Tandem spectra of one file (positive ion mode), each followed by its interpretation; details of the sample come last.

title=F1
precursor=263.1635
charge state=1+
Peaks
81.070 ... 32.9 (C6H9+),
91.054 ... 44.8 (C7H7+),
95.085 ... 34.5 (C7H11+),
147.117 ... 28.9 (C11H15+),
151.075 ... 22.8 (C9H11O2+),
175.086 ... 63.4,
203.081 ... 73.3,
245.093 ... 100.0,
245.226 ... 30.5,
263.164 ... 82.6 (C16H23O3+ precursor)
Result: Likely formula C16H22O3 ([M+H]+, ion C16H23O3+). Retention time: 112 s.

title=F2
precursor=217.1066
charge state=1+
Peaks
85.065 ... 77.4 (C5H9O+),
111.080 ... 28.9 (C7H11O+),
121.064 ... 32.9 (C8H9O+),
139.075 ... 25.3 (C8H11O2+),
144.081 ... 100.0,
176.971 ... 62.7,
181.086 ... 51.6 (C10H13O3+),
194.943 ... 37.5,
194.982 ... 34.0,
217.103 ... 30.3
Result: Likely formula C10H16O5 ([M+H]+, ion C10H17O5+). Retention time: 99 s.

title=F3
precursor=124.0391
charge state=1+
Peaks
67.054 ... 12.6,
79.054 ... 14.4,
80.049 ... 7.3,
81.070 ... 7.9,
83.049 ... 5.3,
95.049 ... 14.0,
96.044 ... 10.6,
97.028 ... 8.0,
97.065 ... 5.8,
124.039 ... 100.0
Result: The ion is C6H6NO2+. Retention time: 70 s.

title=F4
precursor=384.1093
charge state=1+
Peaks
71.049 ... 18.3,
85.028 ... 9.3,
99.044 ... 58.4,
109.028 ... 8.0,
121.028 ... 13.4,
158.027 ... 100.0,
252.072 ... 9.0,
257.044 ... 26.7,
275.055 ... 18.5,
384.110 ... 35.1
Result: Low-mass fragments fit 109.028 C6H5O2+, 99.044 C5H7O2+, 85.028 C4H5O2+, 71.049 C4H7O+. No formula scored well. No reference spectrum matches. Retention time: 43 s.

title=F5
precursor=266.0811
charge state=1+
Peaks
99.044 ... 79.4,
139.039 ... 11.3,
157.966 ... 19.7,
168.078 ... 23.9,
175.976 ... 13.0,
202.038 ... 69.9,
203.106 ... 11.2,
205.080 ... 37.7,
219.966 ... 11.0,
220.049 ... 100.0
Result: Low-mass fragments fit 99.044 C5H7O2+. No formula scored well. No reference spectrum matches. Retention time: 43 s.

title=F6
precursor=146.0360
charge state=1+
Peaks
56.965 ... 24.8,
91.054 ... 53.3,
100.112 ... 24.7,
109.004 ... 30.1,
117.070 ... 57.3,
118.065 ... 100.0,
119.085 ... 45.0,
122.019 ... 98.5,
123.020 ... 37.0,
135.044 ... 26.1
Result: No formula scored well. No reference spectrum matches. Retention time: 94 s.

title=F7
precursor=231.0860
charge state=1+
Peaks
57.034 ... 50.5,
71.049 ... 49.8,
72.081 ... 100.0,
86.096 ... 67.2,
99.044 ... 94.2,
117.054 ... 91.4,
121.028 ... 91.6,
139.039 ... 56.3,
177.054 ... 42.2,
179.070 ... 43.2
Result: Neutral losses: 3 H2O to 177.054, C5H8O4 to 99.044. Low-mass fragments fit 139.039 C7H7O3+, 117.054 C5H9O3+, 99.044 C5H7O2+, 72.081 C4H10N+, 71.049 C4H7O+, 57.034 C3H5O+. No formula scored well. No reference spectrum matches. Retention time: 58 s.

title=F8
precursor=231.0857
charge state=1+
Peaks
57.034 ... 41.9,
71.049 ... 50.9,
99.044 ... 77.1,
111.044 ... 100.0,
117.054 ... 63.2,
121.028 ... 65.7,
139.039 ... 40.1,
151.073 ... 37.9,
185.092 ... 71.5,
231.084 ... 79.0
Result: Neutral losses: C5H8O4 to 99.044. Low-mass fragments fit 139.039 C7H7O3+, 117.054 C5H9O3+, 111.044 C6H7O2+, 99.044 C5H7O2+, 71.049 C4H7O+, 57.034 C3H5O+. No formula scored well. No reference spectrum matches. Retention time: 29 s.

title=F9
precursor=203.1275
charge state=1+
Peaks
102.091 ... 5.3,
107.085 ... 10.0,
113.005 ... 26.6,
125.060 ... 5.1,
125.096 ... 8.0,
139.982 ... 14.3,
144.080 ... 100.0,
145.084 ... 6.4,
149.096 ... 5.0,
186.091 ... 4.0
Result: Likely formula C10H18O4 ([M+H]+, ion C10H19O4+). Much of the strong signal is not assigned to this ion. Retention time: 65 s.

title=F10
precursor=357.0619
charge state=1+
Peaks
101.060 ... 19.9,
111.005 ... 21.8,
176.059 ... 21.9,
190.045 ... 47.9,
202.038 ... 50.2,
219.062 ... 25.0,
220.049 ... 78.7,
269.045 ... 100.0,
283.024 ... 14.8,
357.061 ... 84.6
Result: Low-mass fragments fit 101.060 C5H9O2+. No formula scored well. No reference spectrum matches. Retention time: 45 s.

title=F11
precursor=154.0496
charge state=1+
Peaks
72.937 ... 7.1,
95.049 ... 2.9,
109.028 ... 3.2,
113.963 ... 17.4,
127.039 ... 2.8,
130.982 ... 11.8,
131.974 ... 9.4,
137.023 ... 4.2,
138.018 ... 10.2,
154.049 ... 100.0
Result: The ion is C7H8NO3+. This scan alone may not settle the call. Retention time: 32 s.

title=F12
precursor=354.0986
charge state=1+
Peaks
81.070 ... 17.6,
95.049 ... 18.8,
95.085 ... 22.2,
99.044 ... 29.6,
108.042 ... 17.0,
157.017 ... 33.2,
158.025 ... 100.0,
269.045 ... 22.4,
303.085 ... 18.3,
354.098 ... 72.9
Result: Low-mass fragments fit 99.044 C5H7O2+, 95.085 C7H11+, 95.049 C6H7O+, 81.070 C6H9+. No formula scored well. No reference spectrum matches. Retention time: 63 s.

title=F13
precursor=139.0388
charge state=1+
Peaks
65.039 ... 8.3 (C5H5+),
83.049 ... 6.8 (C5H7O+),
93.033 ... 8.7 (C6H5O+),
93.070 ... 8.4,
97.028 ... 10.0 (C5H5O2+),
97.065 ... 7.0,
116.966 ... 42.3,
121.028 ... 100.0 (C7H5O2+),
122.031 ... 6.7,
139.039 ... 13.8 (C7H7O3+ precursor)
Result: Likely formula C7H6O3 ([M+H]+, ion C7H7O3+). Retention time: 41 s.
Ranked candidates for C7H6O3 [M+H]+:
- 3-(furan-2-yl)prop-2-enoic acid, O=C(O)C=Cc1ccco1: 7%
- 5-(2-oxopropylidene)furan-2-one, CC(=O)C=C1C=CC(=O)O1: 5%
- not listed: 88%

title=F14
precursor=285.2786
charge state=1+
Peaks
57.070 ... 100.0 (C4H9+),
69.070 ... 38.5 (C5H9+),
71.085 ... 73.6 (C5H11+),
81.070 ... 22.9 (C6H9+),
83.085 ... 33.5 (C6H11+),
85.101 ... 41.5 (C6H13+),
89.060 ... 26.0,
95.085 ... 24.5 (C7H11+),
103.075 ... 21.6 (C5H11O2+),
285.277 ... 37.0 (C18H37O2+ precursor)
Result: A weak lead: FA 16:0 ethyl ester, C18H36O2, [M+H]+. Retention time: 7 s.

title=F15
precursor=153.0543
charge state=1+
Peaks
79.054 ... 8.9 (C6H7+),
97.065 ... 8.9 (C6H9O+),
107.049 ... 11.9 (C7H7O+),
110.060 ... 11.7,
111.044 ... 7.1 (C6H7O2+),
121.028 ... 100.0 (C7H5O2+),
125.060 ... 11.3 (C7H9O2+),
135.044 ... 8.2 (C8H7O2+),
136.039 ... 38.6,
153.054 ... 22.1 (C8H9O3+ precursor)
Result: Likely formula C8H8O3 ([M+H]+, ion C8H9O3+). Retention time: 75 s.

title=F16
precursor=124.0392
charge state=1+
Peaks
67.054 ... 5.4,
69.033 ... 5.6 (C4H5O+),
79.018 ... 17.1 (C5H3O+),
79.054 ... 8.8,
80.049 ... 6.2 (C5H6N+),
81.070 ... 6.2,
95.049 ... 11.5,
96.044 ... 10.1 (C5H6NO+),
97.028 ... 14.6 (C5H5O2+),
124.039 ... 100.0 (C6H6NO2+ precursor)
Result: [M+H]+ of C6H5NO2; best candidate, uncertain: nicotinic acid, O=C(O)c1cccnc1. This scan alone may not settle the call. Retention time: 31 s.
Ranked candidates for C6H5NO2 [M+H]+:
- nicotinic acid, O=C(O)c1cccnc1: 67%
- Isonicotinic acid, O=C(O)c1ccncc1: 6%
- not listed: 27%

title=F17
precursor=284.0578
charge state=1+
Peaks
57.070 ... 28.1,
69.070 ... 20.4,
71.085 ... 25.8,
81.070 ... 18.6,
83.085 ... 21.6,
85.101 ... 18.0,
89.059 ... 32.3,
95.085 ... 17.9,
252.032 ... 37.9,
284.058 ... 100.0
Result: Neutral losses: CH4O to 252.032. Ranked ion formulas (unconfirmed): C12H14NO5S+ (score 0.89, explains 83%). Top candidate: [M+H]+ of C12H13NO5S. Under C12H14NO5S+: fragment formulas: 252.032 C11H10NO4S+, 95.085 C7H11+, 89.059 C4H9O2+, 83.085 C6H11+, 81.070 C6H9+, 69.070 C5H9+, 57.070 C4H9+. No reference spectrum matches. Retention time: 97 s.

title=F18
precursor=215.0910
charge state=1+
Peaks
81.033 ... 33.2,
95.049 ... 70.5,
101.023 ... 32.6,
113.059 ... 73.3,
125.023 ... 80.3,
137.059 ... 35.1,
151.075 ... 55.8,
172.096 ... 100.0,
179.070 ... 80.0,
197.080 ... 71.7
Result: Neutral losses: H2O to 197.080, 2 H2O to 179.070, CH2O2 + H2O to 151.075. Low-mass fragments fit 125.023 C6H5O3+, 113.059 C6H9O2+, 101.023 C4H5O3+, 95.049 C6H7O+, 81.033 C5H5O+. No formula scored well. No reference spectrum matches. Retention time: 66 s.

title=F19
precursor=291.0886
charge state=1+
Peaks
77.005 ... 68.5 (C2H5OS+),
79.054 ... 30.0 (C6H7+),
95.049 ... 68.3 (C6H7O+),
95.085 ... 35.9 (C7H11+),
97.028 ... 98.2 (C5H5O2+),
123.080 ... 32.0 (C8H11O+),
135.044 ... 30.4 (C8H7O2+),
139.039 ... 100.0 (C7H7O3+),
245.080 ... 40.7,
291.088 ... 35.9 (C12H19O6S+ precursor)
Result: Likely formula C12H18O6S ([M+H]+, ion C12H19O6S+). Retention time: 56 s.

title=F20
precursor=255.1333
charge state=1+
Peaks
72.081 ... 75.1 (C4H10N+),
123.044 ... 26.3 (C7H7O2+),
156.065 ... 34.6 (C7H10NO3+),
167.034 ... 14.5 (C8H7O4+),
181.134 ... 18.3 (C10H17N2O+),
193.049 ... 15.8,
201.007 ... 16.0,
209.128 ... 30.7 (C11H17N2O2+),
227.022 ... 20.7,
255.134 ... 100.0 (C12H19N2O4+ precursor)
Result: Likely formula C12H18N2O4 ([M+H]+, ion C12H19N2O4+). Retention time: 95 s.
Ranked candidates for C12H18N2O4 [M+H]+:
- Gramipiperazine A, CC(C)C1NC(=O)C2CCCC(C(=O)O)N2C1=O: 10%
- not listed: 90%

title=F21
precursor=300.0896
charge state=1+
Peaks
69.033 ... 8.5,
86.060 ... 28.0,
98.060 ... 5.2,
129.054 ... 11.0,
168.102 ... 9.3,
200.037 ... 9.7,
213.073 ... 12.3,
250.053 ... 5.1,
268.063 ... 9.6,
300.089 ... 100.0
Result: Neutral losses: CH4O to 268.063. Low-mass fragments fit 129.054 C6H9O3+, 98.060 C5H8NO+, 86.060 C4H8NO+, 69.033 C4H5O+. No formula scored well. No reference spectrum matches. Retention time: 27 s.

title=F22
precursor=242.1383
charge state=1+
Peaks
75.044 ... 10.5 (C3H7O2+),
123.044 ... 100.0 (C7H7O2+),
124.047 ... 4.2,
150.037 ... 7.1,
173.009 ... 4.7,
196.042 ... 50.9,
197.080 ... 38.1 (C10H13O4+),
202.038 ... 4.2,
220.049 ... 6.0,
224.037 ... 4.8
Result: Likely formula C12H16O4 ([M+NH4]+, ion C12H20NO4+). Retention time: 48 s.

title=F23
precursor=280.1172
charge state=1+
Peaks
67.054 ... 69.2 (C5H7+),
81.070 ... 99.8 (C6H9+),
95.085 ... 100.0 (C7H11+),
105.070 ... 31.1 (C8H9+),
109.101 ... 60.6 (C8H13+),
123.117 ... 31.4 (C9H15+),
133.065 ... 39.3 (C9H9O+),
149.023 ... 34.5 (C8H5O3+),
161.059 ... 54.0 (C10H9O2+),
179.070 ... 53.7 (C10H11O3+)
Result: Tentative composition C14H18NO5+. Retention time: 75 s.
Ranked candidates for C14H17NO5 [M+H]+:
- C=C1C(O)C2(C(=O)N1OC)C(=CCC)C=CC(=O)C2O: 21%
- not listed: 79%

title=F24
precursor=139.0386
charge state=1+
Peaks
56.965 ... 5.2,
65.039 ... 7.9 (C5H5+),
92.057 ... 5.3,
93.033 ... 8.3 (C6H5O+),
93.070 ... 7.2,
95.049 ... 5.8 (C6H7O+),
120.044 ... 8.3,
120.052 ... 12.8,
121.028 ... 100.0 (C7H5O2+),
139.039 ... 13.2 (C7H7O3+ precursor)
Result: Likely formula C7H6O3 ([M+H]+, ion C7H7O3+). Retention time: 131 s.
Ranked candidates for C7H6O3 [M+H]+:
- 3-(furan-2-yl)prop-2-enoic acid, O=C(O)C=Cc1ccco1: 7%
- 5-(2-oxopropylidene)furan-2-one, CC(=O)C=C1C=CC(=O)O1: 5%
- not listed: 88%

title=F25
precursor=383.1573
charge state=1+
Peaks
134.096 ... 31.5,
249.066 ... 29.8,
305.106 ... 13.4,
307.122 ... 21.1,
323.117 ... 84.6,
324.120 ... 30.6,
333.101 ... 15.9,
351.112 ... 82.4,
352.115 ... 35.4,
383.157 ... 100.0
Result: Low-mass fragments fit 134.096 C9H12N+. No formula scored well. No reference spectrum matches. Retention time: 13 s.

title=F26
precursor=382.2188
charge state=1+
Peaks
84.081 ... 10.6 (C5H10N+),
116.107 ... 66.9 (C6H14NO+),
142.122 ... 35.9 (C8H16NO+),
185.042 ... 31.7 (C6H10NaO5+),
198.185 ... 11.7 (C12H24NO+),
228.195 ... 72.7 (C13H26NO2+),
229.198 ... 6.4,
323.117 ... 7.8,
351.111 ... 10.9,
382.219 ... 100.0 (C18H33NNaO6+ precursor)
Result: Likely formula C18H33NO6 ([M+Na]+, ion C18H33NNaO6+). Another ion of the same compound would help confirm this. Retention time: 135 s.

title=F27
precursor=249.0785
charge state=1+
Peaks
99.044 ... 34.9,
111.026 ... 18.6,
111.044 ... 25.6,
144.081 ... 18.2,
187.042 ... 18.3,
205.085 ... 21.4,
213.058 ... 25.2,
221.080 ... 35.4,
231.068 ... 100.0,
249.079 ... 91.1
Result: Neutral losses: H2O to 231.068, 2 H2O to 213.058. Low-mass fragments fit 144.081 C10H10N+, 111.044 C6H7O2+, 99.044 C5H7O2+. No formula scored well. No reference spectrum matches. Retention time: 27 s.

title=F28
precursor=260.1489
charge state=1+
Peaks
95.049 ... 100.0 (C6H7O+),
97.028 ... 81.2 (C5H5O2+),
107.049 ... 41.7 (C7H7O+),
119.049 ... 39.2 (C8H7O+),
135.044 ... 78.5 (C8H7O2+),
136.052 ... 55.6 (C8H8O2+•),
139.039 ... 98.6 (C7H7O3+),
177.091 ... 58.5 (C11H13O2+),
179.070 ... 34.9 (C10H11O3+),
205.086 ... 59.5
Result: Tentative composition C12H22NO5+. This spectrum alone may not be enough to confirm it. Retention time: 68 s.

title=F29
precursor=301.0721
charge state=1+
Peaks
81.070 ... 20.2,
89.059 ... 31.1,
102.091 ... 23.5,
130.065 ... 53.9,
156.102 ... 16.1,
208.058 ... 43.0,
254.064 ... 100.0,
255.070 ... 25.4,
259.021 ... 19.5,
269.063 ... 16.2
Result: Low-mass fragments fit 130.065 C9H8N+, 89.059 C4H9O2+, 81.070 C6H9+. No formula scored well. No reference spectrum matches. Retention time: 100 s.

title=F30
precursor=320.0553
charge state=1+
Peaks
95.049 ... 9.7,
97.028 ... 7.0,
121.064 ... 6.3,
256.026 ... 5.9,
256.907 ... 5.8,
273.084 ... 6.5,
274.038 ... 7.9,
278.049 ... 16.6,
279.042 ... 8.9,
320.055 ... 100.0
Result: The ion is C13H15NNaO5S+. Another ion of the same compound would help confirm this. Retention time: 85 s.

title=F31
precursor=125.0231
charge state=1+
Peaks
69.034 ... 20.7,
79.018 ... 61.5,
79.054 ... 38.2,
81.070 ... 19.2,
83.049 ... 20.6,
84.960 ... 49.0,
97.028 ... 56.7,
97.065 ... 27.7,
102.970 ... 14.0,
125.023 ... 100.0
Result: Likely formula C6H4O3 ([M+H]+, ion C6H5O3+). Retention time: 88 s.

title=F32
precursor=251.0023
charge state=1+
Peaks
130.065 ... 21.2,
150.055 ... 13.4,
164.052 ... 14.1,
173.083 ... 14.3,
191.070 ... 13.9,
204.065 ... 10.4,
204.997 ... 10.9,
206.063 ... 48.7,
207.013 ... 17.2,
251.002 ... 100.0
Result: Neutral losses: CO2 to 207.013, CH2O2 to 204.997. No formula scored well. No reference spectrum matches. Retention time: 99 s.

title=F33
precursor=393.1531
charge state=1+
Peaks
79.054 ... 16.7 (C6H7+),
95.049 ... 100.0 (C6H7O+),
105.070 ... 22.0 (C8H9+),
107.049 ... 24.3 (C7H7O+),
119.049 ... 30.3 (C8H7O+),
133.064 ... 27.3 (C9H9O+),
149.023 ... 83.5 (C8H5O3+),
150.026 ... 42.4,
161.059 ... 53.6 (C10H9O2+),
179.070 ... 24.2 (C10H11O3+)
Result: Tentative composition C20H25O8+. Retention time: 133 s.
Ranked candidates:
- Vermiculine, CC(=O)CC1CCC(=O)C=CC(=O)OC(CC(C)=O)CCC(=O)C=CC(=O)O1 as [M+H]+: 19%
- Diplopyrone, CC(O)C1C=CC2OC(=O)C=CC2O1 as [2M+H]+: 10%
- Diplobifuranylone D, CC(O)C1C=CC(C2C=CC(=O)O2)O1 as [2M+H]+: 3%
- not listed: 68%

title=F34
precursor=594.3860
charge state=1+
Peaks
58.065 ... 15.6 (C3H8N+),
114.055 ... 41.9 (C5H8NO2+),
157.097 ... 40.8 (C7H13N2O2+),
175.108 ... 11.0 (C7H15N2O3+),
194.117 ... 100.0 (C11H16NO2+),
271.165 ... 12.7 (C13H23N2O4+),
439.290 ... 26.9 (C22H39N4O5+),
453.304 ... 43.9,
481.303 ... 31.5,
594.384 ... 37.2 (C30H52N5O7+ precursor)
Result: [M+H]+ of C30H51N5O7; a weak lead is Destruxin B, CCC(C)C1N=C(O)C2CCCN2C(=O)C(CC(C)C)OC(=O)CCN=C(O)C(C)N(C)C(=O)C(C(C)C)N(C)C1=O or something close to it. Retention time: 11 s.
Ranked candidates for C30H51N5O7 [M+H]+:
- Destruxin B, CCC(C)C1N=C(O)C2CCCN2C(=O)C(CC(C)C)OC(=O)CCN=C(O)C(C)N(C)C(=O)C(C(C)C)N(C)C1=O: 50%
- Bursaphelocide-B, CCC(C)C1N=C(O)C2CCCN2C(=O)C(C(C)CC)OC(=O)CCN=C(O)C(C)N(C)C(=O)C(C(C)C)N(C)C1=O: 5%
- CCC(C)C1OC(=O)CCNC(=O)C(C)N(C)C(=O)C(C(C)C)N(C)C(=O)C(CC(C)C)NC(=O)C2CCCN2C1=O: 3%
- not listed: 42%

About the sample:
Species: Alternaria
MS platform: Q Exactive
Method: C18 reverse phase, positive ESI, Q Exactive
Material: fungal culture extract
Time: 3 weeks
Extract: ethyl acetate
Title: Chemical and Genetic Fungal Diversity
Keywords: LCMS, ALTERNARIA
MassIVE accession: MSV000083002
